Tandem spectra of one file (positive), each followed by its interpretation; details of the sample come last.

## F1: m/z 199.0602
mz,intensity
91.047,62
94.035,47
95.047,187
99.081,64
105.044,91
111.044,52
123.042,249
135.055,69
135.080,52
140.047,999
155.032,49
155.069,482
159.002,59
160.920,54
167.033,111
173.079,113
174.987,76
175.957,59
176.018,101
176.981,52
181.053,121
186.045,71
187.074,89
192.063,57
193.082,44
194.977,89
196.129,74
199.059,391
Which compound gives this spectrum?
Best ion formula, uncertain: C9H11O5+. A better scan would help confirm this. Observed at 126 s.

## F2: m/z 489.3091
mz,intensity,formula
86.094,657,
116.073,182,
120.080,553,C8H10N+
133.074,90,
177.058,118,
205.012,95,
229.156,491,C11H21N2O3+
233.167,331,
234.173,255,
243.093,146,C17H11N2+
251.925,98,
261.028,115,
261.159,999,C15H21N2O2+
262.167,123,
263.167,95,
374.239,384,
375.254,202,
379.160,205,
379.440,109,
390.071,93,
404.130,93,
417.180,90,
425.095,121,
428.190,93,
453.995,90,
469.182,101,
480.165,90,
489.310,163,C26H41N4O5+ precursor
Which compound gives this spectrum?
Best ion formula, uncertain: C26H41N4O5+. (p = 0.58). Observed at 196 s.

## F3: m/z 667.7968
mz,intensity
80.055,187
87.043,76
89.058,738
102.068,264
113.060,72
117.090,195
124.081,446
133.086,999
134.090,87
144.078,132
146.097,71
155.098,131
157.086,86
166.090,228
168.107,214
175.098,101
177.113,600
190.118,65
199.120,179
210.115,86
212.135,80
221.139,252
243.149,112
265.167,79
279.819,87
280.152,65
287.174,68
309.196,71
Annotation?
Low-mass fragments fit 146.097 C10H12N+, 87.043 C4H7O2+. Observed at 256 s.

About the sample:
Sample origin: Homo sapiens
Mass spectrometer: impact
Extract: ethanol-water (9:1)
Method: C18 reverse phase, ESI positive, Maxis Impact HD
Clinical group: healthy
Material: feces
Time: day 6
Study: Malawi Legume Study
